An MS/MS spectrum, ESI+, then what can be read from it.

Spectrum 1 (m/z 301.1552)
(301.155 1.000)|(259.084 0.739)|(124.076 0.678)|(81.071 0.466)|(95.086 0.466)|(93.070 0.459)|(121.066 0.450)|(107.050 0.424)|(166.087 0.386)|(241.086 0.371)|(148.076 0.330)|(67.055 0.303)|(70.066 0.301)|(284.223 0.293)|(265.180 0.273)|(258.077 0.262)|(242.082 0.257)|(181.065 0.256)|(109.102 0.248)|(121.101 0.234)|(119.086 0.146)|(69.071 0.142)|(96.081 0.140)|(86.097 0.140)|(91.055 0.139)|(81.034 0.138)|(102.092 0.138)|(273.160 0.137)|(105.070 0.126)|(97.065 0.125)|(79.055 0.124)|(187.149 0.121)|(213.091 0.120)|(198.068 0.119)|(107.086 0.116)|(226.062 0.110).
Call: Losses from the precursor: C3H9N to 242.082. Ion C17H21N2O3+, likely [M+H]+ of C17H20N2O3; structure open. This scan alone may not settle the call. Retention 9.7 min.

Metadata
Organism or sample type: Cyrtopodium glutiniferum
MS platform: Q Exactive Plus
Study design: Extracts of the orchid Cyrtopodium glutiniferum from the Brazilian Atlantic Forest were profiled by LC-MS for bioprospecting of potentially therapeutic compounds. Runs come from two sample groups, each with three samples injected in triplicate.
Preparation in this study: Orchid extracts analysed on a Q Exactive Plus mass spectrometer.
Data set: Cyrtopodium glutiniferum Atlantic Forest
Repository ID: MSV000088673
